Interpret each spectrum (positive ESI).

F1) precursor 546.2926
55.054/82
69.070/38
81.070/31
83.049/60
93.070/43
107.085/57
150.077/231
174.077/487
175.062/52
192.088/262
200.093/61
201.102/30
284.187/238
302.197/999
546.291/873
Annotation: By mass alone: 174.077 C8H8N5+, 150.077 C6H8N5+, 107.085 C8H11+, 83.049 C5H7O+, 55.054 C4H7+. Formula candidates: C27H40N5O7+, score 0.26. It comes off at 4.9 min.

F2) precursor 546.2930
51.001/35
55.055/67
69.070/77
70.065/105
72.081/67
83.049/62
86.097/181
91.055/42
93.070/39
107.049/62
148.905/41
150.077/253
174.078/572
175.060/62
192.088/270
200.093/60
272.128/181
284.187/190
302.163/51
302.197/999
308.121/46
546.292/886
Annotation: By mass alone: 174.078 C8H8N5+, 150.077 C6H8N5+, 107.049 C7H7O+, 86.097 C5H12N+, 83.049 C5H7O+, 72.081 C4H10N+, 70.065 C4H8N+, 69.070 C5H9+, 55.055 C4H7+. Commonly read as 86.097 (leucine or isoleucine immonium), though other structures fit. Formula candidates: C27H40N5O7+, score 0.32. It comes off at 4.5 min.

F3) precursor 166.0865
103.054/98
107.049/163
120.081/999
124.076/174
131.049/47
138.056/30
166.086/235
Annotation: Likely Phenylalanine, NC(Cc1ccccc1)C(=O)O (C9H11NO2, [M+H]+). It comes off at 2.9 min.
Peaks: 166.086 C9H12NO2+ (precursor) | 131.049 C9H7O+ | 124.076 C7H10NO+ | 120.081 C8H10N+ phenylalanine immonium | 107.049 C7H7O+ | 103.054 C8H7+
Structure candidates for C9H11NO2 [M+H]+, most likely first: 83% Phenylalanine, NC(Cc1ccccc1)C(=O)O | 17% none of these

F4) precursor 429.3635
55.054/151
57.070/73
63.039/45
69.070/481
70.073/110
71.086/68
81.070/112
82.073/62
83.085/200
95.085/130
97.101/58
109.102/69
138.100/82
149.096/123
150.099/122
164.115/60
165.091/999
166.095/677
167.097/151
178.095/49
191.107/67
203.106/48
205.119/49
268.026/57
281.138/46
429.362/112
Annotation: By mass alone: 149.096 C10H13O+, 109.102 C8H13+, 97.101 C7H13+, 95.085 C7H11+, 83.085 C6H11+, 81.070 C6H9+, 71.086 C5H11+, 69.070 C5H9+, 57.070 C4H9+, 55.054 C4H7+. It comes off at 8.8 min.

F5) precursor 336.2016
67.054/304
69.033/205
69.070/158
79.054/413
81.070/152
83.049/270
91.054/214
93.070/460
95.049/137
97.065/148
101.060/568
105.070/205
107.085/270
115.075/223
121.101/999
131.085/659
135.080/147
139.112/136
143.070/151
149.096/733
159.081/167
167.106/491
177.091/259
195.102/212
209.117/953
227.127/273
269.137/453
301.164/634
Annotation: Ion formula probably C15H30NO7+. It comes off at 5.3 min.
Peaks: 301.164 C15H25O6+ | 269.137 C14H21O5+ | 227.127 C12H19O4+ | 209.117 C12H17O3+ | 177.091 C11H13O2+ | 167.106 C10H15O2+ | 159.081 C11H11O+ | 149.096 C10H13O+ | 143.070 C7H11O3+ | 139.112 C9H15O+ | 135.080 C9H11O+ | 131.085 C10H11+ | 121.101 C9H13+ | 115.075 C6H11O2+ | 107.085 C8H11+ | 105.070 C8H9+ | 101.060 C5H9O2+ | 97.065 C6H9O+ | 95.049 C6H7O+ | 93.070 C7H9+ | 91.054 C7H7+ | 83.049 C5H7O+ | 81.070 C6H9+ | 79.054 C6H7+ | 69.070 C5H9+ | 69.033 C4H5O+ | 67.054 C5H7+

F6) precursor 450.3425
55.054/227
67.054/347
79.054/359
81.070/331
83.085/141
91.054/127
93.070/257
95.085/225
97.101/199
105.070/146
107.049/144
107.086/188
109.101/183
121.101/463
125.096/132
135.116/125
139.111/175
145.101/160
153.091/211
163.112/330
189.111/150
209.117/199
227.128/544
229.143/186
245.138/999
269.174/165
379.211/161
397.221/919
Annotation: By mass alone: 163.112 C11H15O+, 145.101 C11H13+, 135.116 C10H15+, 125.096 C8H13O+, 121.101 C9H13+, 109.101 C8H13+, 107.086 C8H11+, 107.049 C7H7O+, 105.070 C8H9+, 97.101 C7H13+, 95.085 C7H11+, 93.070 C7H9+, 91.054 C7H7+, 83.085 C6H11+, 81.070 C6H9+, 79.054 C6H7+, 67.054 C5H7+, 55.054 C4H7+. It comes off at 5.4 min.

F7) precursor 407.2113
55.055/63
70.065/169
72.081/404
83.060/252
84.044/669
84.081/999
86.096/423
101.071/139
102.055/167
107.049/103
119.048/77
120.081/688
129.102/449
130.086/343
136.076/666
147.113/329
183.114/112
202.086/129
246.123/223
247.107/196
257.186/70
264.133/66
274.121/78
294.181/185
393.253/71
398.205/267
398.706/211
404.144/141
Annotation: By mass alone: 147.113 C6H15N2O2+, 136.076 C8H10NO+, 130.086 C6H12NO2+, 129.102 C6H13N2O+, 120.081 C8H10N+, 107.049 C7H7O+, 102.055 C4H8NO2+, 101.071 C4H9N2O+, 86.096 C5H12N+, 84.081 C5H10N+, 84.044 C4H6NO+, 83.060 C4H7N2+, 72.081 C4H10N+, 70.065 C4H8N+, 55.055 C4H7+. Commonly read as 136.076 (tyrosine immonium), 120.081 (phenylalanine immonium), 86.096 (leucine or isoleucine immonium), though other structures fit. Formula candidates: C20H31N4O3S+, score 0.23. It comes off at 3.8 min.

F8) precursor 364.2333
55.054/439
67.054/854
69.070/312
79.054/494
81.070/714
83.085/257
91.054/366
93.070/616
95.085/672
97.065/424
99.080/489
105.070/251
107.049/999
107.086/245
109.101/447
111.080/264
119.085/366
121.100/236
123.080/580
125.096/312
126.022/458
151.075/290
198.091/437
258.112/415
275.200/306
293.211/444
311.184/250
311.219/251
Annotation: Ion formula probably C17H34NO7+. This spectrum alone may not be enough to confirm it. It comes off at 5.3 min.
Peaks: 198.091 C13H12NO+ | 151.075 C9H11O2+ | 125.096 C8H13O+ | 123.080 C8H11O+ | 121.100 C9H13+ | 119.085 C9H11+ | 111.080 C7H11O+ | 109.101 C8H13+ | 107.086 C8H11+ | 107.049 C7H7O+ | 105.070 C8H9+ | 99.080 C6H11O+ | 97.065 C6H9O+ | 95.085 C7H11+ | 93.070 C7H9+ | 91.054 C7H7+ | 83.085 C6H11+ | 81.070 C6H9+ | 79.054 C6H7+ | 69.070 C5H9+ | 67.054 C5H7+ | 55.054 C4H7+

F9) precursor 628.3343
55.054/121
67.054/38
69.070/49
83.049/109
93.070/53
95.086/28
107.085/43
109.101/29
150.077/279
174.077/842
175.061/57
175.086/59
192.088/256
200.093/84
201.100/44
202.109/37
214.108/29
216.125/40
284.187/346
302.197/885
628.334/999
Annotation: By mass alone: 174.077 C8H8N5+, 150.077 C6H8N5+, 93.070 C7H9+, 83.049 C5H7O+, 69.070 C5H9+, 55.054 C4H7+. Formula candidates: C32H46N5O8+, score 0.18. It comes off at 5.4 min.

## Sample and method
Organism: Mus musculus
Mass spectrometer: Q Exactive
Study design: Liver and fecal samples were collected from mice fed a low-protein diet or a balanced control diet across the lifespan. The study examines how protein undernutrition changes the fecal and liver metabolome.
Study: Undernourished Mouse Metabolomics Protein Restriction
